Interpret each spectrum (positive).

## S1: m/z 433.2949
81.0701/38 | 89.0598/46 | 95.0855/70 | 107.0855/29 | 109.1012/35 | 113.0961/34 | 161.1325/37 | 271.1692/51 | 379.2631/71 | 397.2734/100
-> Precursor loses 2 H2O to 397.2734, 3 H2O to 379.2631. Fragments with one fitting formula: 161.1325 C12H17+, 109.1012 C8H13+, 107.0855 C8H11+, 95.0855 C7H11+, 89.0598 C4H9O2+, 81.0701 C6H9+. tR 4.3 min.

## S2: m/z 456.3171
59.0496/84 C3H7O+ | 81.0701/4 | 84.0808/5 | 86.0964/5 | 89.0597/8 C4H9O2+ | 95.0855/4 C7H11+ | 103.0753/16 C5H11O2+ | 115.0753/6 C6H11O2+ | 117.0909/7 C6H13O2+ | 131.0703/100 C6H11O3+
-> Ion C21H46NO9+, likely [M+NH4]+ of C21H42O9; structure open. A better scan would help confirm this. Estimated probability 0.89. tR 4.3 min.
Candidates for C21H42O9 [M+NH4]+, with the chance of each: CC(O)COC(C)COC(C)COC(C)COC(C)COC(C)COCCC(=O)O, p=0.08 | CC(O)COC(C)COC(C)COC(C)COC(C)COC(C)COC(C)C(=O)O (in silico), p=0.05 | none of these, p=0.87

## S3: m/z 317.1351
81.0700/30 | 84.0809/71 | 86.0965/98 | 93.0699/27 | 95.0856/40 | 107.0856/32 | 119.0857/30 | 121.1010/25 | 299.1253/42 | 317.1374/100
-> Precursor loses H2O to 299.1253. Ranked ion formulas (unconfirmed): C13H21N2O7+ 0.81. If right, neutral C13H20N2O7, [M+H]+. Assuming C13H21N2O7+: main product ions: 299.1253 C13H19N2O6+, 119.0857 C9H11+, 107.0856 C8H11+, 95.0856 C7H11+, 93.0699 C7H9+, 86.0965 C5H12N+, 84.0809 C5H10N+, 81.0700 C6H9+. tR 4.2 min.

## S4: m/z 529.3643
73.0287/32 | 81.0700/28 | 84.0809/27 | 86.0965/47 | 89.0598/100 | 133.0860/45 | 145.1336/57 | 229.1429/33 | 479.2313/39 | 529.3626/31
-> Fragments with one fitting formula: 145.1336 C7H17N2O+, 89.0598 C4H9O2+, 86.0965 C5H12N+, 84.0809 C5H10N+, 81.0700 C6H9+, 73.0287 C3H5O2+. tR 4.3 min.

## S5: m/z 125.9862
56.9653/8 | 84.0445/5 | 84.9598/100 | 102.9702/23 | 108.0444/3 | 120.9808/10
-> Reads as calcium adduct ion (CaC3H4NO2+). Estimated probability 0.65. tR 4.1 min.

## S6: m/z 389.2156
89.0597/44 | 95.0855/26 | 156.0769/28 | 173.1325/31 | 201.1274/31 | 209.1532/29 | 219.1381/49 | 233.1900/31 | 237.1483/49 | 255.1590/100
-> Precursor loses C6H12O6 to 209.1532. Fragments with one fitting formula: 173.1325 C13H17+, 95.0855 C7H11+, 89.0597 C4H9O2+. tR 4.2 min.

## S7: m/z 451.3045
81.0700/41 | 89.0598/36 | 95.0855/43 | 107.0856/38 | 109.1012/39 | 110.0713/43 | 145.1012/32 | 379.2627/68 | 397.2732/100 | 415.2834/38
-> Precursor loses 2 H2O to 415.2834, 3 H2O to 397.2732. Fragments with one fitting formula: 145.1012 C11H13+, 109.1012 C8H13+, 107.0856 C8H11+, 95.0855 C7H11+, 89.0598 C4H9O2+, 81.0700 C6H9+. tR 4.4 min.

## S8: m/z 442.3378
57.0339/7 C3H5O+ | 59.0496/100 C3H7O+ | 115.0754/3 | 117.0910/39 C6H13O2+ | 175.1329/13 C9H19O3+ | 233.1747/4
-> [M+NH4]+ of C21H44O8, probably PPG (7), CC(O)COC(C)COC(C)COC(C)COC(C)COC(C)COC(C)CO. Likely class: Organooxygen compounds. Estimated probability 0.86. tR 4.2 min.
Candidates for C21H44O8 [M+NH4]+, with the chance of each: PPG (7), CC(O)COC(C)COC(C)COC(C)COC(C)COC(C)COC(C)CO, p=0.86 | CC(O)COCC(C)OCC(C)OCC(C)OCC(C)OCC(C)OCC(C)O, p=0.03 | none of these, p=0.11

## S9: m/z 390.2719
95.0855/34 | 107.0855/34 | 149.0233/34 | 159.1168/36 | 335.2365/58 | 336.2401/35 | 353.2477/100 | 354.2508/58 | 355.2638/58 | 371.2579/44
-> Precursor loses 2 H2O to 354.2508, 3 H2O to 336.2401. Fragments with one fitting formula: 159.1168 C12H15+, 107.0855 C8H11+, 95.0855 C7H11+. tR 4.3 min.

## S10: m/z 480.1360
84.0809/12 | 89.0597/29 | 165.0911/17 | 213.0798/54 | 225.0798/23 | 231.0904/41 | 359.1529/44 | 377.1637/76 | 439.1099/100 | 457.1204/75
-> Fragments with one fitting formula: 89.0597 C4H9O2+, 84.0809 C5H10N+. tR 4.3 min.

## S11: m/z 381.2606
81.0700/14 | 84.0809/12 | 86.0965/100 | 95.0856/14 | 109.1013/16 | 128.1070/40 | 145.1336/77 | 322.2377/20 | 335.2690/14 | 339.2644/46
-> Fragments with one fitting formula: 109.1013 C8H13+, 95.0856 C7H11+, 86.0965 C5H12N+, 84.0809 C5H10N+, 81.0700 C6H9+. tR 4.4 min.

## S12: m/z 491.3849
81.0701/27 C6H9+ | 84.0809/41 C5H10N+ | 86.0965/83 C5H12N+ | 89.0598/46 | 95.0855/23 C7H11+ | 107.0855/19 C8H11+ | 123.1167/21 C9H15+ | 133.0860/23 | 463.2368/30 | 491.3859/100 C29H51N2O4+ precursor
-> Ion formula probably C29H51N2O4+. Estimated probability 0.73. tR 4.3 min.

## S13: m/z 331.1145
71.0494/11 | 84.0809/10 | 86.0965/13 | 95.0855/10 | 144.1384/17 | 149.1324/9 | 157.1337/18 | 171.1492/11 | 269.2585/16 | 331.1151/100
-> Fragments with one fitting formula: 157.1337 C8H17N2O+, 149.1324 C11H17+, 95.0855 C7H11+, 86.0965 C5H12N+, 84.0809 C5H10N+, 71.0494 C4H7O+. tR 4.2 min.

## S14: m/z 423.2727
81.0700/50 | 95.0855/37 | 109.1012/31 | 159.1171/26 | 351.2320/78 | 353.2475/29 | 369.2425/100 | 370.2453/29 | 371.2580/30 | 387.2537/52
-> Precursor loses 2 H2O to 387.2537, 3 H2O to 369.2425. Fragments with one fitting formula: 159.1171 C12H15+, 109.1012 C8H13+, 95.0855 C7H11+, 81.0700 C6H9+. tR 4.4 min.

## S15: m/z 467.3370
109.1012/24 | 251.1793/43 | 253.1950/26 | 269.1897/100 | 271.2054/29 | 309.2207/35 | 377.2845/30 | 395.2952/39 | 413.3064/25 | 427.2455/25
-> Precursor loses 3 H2O to 413.3064. Fragments with one fitting formula: 109.1012 C8H13+. Ranked ion formulas (unconfirmed): C28H43N4O2+ 0.12. tR 4.3 min.

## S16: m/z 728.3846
69.0338/65 C4H5O+ | 79.0544/35 C6H7+ | 81.0336/65 C5H5O+ | 83.0493/57 C5H7O+ | 100.0393/27 C4H6NO2+ | 105.0699/23 C8H9+ | 111.0441/34 C6H7O2+ | 129.0546/57 C6H9O3+ | 175.0603/26 C7H11O5+ | 404.2798/100 C24H38NO4+
-> Ion formula probably C36H58NO14+. Estimated probability 0.58. tR 4.2 min.
Candidates for C36H57NO14 [M+H]+, with the chance of each: CON(C1CCC2(C)C(CCC3C2CCC2(C)C(C4=CC(=O)OC4)CCC32O)C1)C1OC(CO)C(OC2OC(CO)C(O)C(O)C2O)C(O)C1O, p=0.06 | CON(C1CCC2(C)C(CCC3C2CCC2(C)C(C4=CC(=O)OC4)CCC32O)C1)C1OC(COC2OC(CO)C(O)C(O)C2O)C(O)C(O)C1O, p=0.04 | none of these, p=0.90

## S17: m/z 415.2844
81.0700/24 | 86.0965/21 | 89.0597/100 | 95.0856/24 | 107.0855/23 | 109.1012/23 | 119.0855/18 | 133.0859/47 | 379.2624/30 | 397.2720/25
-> Precursor loses 2 H2O to 379.2624. Fragments with one fitting formula: 119.0855 C9H11+, 109.1012 C8H13+, 107.0855 C8H11+, 95.0856 C7H11+, 89.0597 C4H9O2+, 86.0965 C5H12N+, 81.0700 C6H9+. tR 4.4 min.

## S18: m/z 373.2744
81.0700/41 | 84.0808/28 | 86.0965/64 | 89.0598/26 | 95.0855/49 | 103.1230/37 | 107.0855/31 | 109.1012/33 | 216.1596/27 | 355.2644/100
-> Precursor loses H2O to 355.2644. Fragments with one fitting formula: 109.1012 C8H13+, 107.0855 C8H11+, 103.1230 C5H15N2+, 95.0855 C7H11+, 89.0598 C4H9O2+, 86.0965 C5H12N+, 84.0808 C5H10N+, 81.0700 C6H9+. tR 4.3 min.

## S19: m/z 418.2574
67.0546/8 C5H7+ | 81.0700/13 C6H9+ | 93.0699/9 C7H9+ | 95.0855/14 C7H11+ | 107.0855/10 C8H11+ | 109.1011/7 C8H13+ | 112.1120/7 C7H14N+ | 124.0393/100 C6H6NO2+ | 146.0962/10 C10H12N+ | 418.2577/44 C24H36NO5+ precursor
-> Ion C24H36NO5+, likely [M+H]+ of C24H35NO5; structure open. A better scan would help confirm this. Estimated probability 0.85. tR 4.4 min.

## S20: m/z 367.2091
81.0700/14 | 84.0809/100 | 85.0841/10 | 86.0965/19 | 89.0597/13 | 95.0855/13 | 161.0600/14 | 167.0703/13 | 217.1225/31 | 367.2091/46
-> Fragments with one fitting formula: 95.0855 C7H11+, 89.0597 C4H9O2+, 86.0965 C5H12N+, 84.0809 C5H10N+, 81.0700 C6H9+. tR 4.4 min.

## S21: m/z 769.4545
79.0544/63 C6H7+ | 81.0336/100 C5H5O+ | 81.0701/39 C6H9+ | 83.0493/54 C5H7O+ | 89.0597/29 C4H9O2+ | 91.0542/37 C7H7+ | 93.0699/36 C7H9+ | 95.0492/44 C6H7O+ | 105.0699/36 C8H9+ | 131.0856/38 C10H11+
-> Ion formula probably C35H70NaO16+. Another ion of the same compound would help confirm this. Estimated probability 0.71. tR 4.4 min.

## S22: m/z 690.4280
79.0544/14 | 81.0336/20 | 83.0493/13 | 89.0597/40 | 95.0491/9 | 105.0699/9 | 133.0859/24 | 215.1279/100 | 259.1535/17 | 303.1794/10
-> Fragments with one fitting formula: 105.0699 C8H9+, 89.0597 C4H9O2+, 83.0493 C5H7O+, 81.0336 C5H5O+, 79.0544 C6H7+. Ranked ion formulas (unconfirmed): C31H64NO15+ 0.11. tR 4.2 min.

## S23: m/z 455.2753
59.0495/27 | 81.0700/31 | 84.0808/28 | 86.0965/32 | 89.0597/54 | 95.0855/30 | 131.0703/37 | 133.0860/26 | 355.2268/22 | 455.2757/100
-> Fragments with one fitting formula: 95.0855 C7H11+, 89.0597 C4H9O2+, 86.0965 C5H12N+, 84.0808 C5H10N+, 81.0700 C6H9+, 59.0495 C3H7O+. Ranked ion formulas (unconfirmed): C23H39N2O7+ 0.30. tR 4.3 min.

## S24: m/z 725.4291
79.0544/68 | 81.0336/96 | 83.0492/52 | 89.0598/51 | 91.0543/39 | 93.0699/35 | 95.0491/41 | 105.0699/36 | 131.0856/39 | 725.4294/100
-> Fragments with one fitting formula: 131.0856 C10H11+, 105.0699 C8H9+, 93.0699 C7H9+, 91.0543 C7H7+, 89.0598 C4H9O2+, 83.0492 C5H7O+, 81.0336 C5H5O+, 79.0544 C6H7+. tR 4.4 min.

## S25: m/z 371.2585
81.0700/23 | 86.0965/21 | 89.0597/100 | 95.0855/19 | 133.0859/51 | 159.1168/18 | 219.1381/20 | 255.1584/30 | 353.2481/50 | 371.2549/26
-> Precursor loses H2O to 353.2481. Fragments with one fitting formula: 159.1168 C12H15+, 95.0855 C7H11+, 89.0597 C4H9O2+, 86.0965 C5H12N+, 81.0700 C6H9+. tR 4.2 min.

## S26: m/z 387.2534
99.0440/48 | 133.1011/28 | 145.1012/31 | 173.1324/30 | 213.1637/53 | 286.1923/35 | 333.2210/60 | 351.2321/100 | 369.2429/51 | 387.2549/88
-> Precursor loses H2O to 369.2429, 2 H2O to 351.2321, 3 H2O to 333.2210. Fragments with one fitting formula: 173.1324 C13H17+, 145.1012 C11H13+. tR 4.1 min.

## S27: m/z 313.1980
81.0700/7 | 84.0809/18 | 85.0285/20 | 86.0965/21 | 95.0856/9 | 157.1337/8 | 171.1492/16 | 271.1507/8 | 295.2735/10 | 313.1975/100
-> Precursor loses C3H6 to 271.1507. Fragments with one fitting formula: 95.0856 C7H11+, 86.0965 C5H12N+, 85.0285 C4H5O2+, 84.0809 C5H10N+, 81.0700 C6H9+. tR 4.3 min.

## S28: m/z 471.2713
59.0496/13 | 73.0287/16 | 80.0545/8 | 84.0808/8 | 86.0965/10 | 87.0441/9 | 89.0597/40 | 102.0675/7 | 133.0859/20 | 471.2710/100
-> Fragments with one fitting formula: 89.0597 C4H9O2+, 87.0441 C4H7O2+, 86.0965 C5H12N+, 84.0808 C5H10N+, 73.0287 C3H5O2+, 59.0496 C3H7O+. tR 4.2 min.

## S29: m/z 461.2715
81.0700/3 | 84.0809/3 | 86.0965/4 | 89.0598/5 C4H9O2+ | 95.0855/3 | 109.1012/2 | 389.2512/76 C18H38NaO7+ (C3H4O2 lost) | 390.2543/6 | 461.2716/100 C21H42NaO9+ precursor
-> Ion C21H42NaO9+, likely [M+Na]+ of C21H42O9; structure open. A better scan would help confirm this. Estimated probability 0.91. tR 4.2 min.
Candidates for C21H42O9 [M+Na]+, with the chance of each: CCCCCCOCCOCCOCCOCCOCCOCCOCCC(=O)O, p=0.35 | CC(O)COC(C)COC(C)COC(C)COC(C)COC(C)COCCC(=O)O, p=0.15 | none of these, p=0.50

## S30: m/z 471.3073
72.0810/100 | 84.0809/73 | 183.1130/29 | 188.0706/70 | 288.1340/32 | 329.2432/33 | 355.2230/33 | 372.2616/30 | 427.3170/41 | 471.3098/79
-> Precursor loses CO2 to 427.3170. Fragments with one fitting formula: 84.0809 C5H10N+, 72.0810 C4H10N+. tR 4.4 min.

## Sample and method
Organism: Homo sapiens
Acquired on: Q Exactive
Study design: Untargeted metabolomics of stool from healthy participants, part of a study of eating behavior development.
Run details: clinical group: healthy; extract: ethanol-water (9:1); method: C18 RP-UHPLC, Q Exactive, positive mode; material: stool
Study: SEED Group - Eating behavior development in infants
Tags: Metabolomics
Accession: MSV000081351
